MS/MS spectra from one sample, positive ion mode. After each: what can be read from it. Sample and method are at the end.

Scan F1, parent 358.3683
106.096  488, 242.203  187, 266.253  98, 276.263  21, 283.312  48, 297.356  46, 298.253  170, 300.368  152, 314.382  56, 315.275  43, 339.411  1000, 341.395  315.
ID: Ion formula probably C22H48NO2+. Retention 28.0 min.

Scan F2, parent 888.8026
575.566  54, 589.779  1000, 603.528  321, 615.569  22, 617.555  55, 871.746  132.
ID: Ion formula probably C56H106NO6+. Retention 28.0 min.

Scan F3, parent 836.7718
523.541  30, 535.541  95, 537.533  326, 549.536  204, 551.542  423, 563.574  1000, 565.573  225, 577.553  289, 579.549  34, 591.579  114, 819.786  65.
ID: Ion formula probably C52H102NO6+. A better scan would help confirm this. Retention 28.1 min.

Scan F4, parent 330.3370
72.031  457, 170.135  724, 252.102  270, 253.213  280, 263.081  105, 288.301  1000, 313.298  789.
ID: Ion formula probably C20H44NO2+. Much of the strong signal is not assigned to this ion. Retention 28.1 min.

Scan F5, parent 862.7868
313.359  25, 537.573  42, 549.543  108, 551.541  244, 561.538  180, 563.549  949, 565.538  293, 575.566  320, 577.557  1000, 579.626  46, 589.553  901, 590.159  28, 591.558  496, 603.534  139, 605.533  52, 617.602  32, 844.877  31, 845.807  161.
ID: Composition C54H104NO6+; not identified further. A better scan would help confirm this. Retention 28.1 min.

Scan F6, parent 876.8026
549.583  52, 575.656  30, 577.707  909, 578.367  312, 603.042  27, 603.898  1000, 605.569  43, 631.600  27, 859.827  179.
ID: Ion formula probably C55H106NO6+. Much of the strong signal is not assigned to this ion. Retention 28.2 min.

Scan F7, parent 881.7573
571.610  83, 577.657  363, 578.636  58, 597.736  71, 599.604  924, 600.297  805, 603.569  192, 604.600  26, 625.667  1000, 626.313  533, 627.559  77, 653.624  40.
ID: Composition C55H102NaO6+; not identified further. A better scan would help confirm this. Retention 28.2 min.

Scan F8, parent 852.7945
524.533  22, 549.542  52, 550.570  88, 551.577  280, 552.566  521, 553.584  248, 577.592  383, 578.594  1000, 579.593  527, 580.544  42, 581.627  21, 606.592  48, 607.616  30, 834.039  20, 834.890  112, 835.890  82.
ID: Ion formula probably C53H104NO6+. What was isolated is the M+2 isotope of that ion. Retention 28.2 min.

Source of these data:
Sample origin: Homo sapiens
MS platform: LTQ Orbitrap Velos
Preparation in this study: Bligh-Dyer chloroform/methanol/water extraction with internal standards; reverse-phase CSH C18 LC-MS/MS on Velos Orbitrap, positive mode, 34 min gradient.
Run details: treatment: viral protein NSP4 plasmid; material: cells; time: 48 h; strain: HEK293T
Title: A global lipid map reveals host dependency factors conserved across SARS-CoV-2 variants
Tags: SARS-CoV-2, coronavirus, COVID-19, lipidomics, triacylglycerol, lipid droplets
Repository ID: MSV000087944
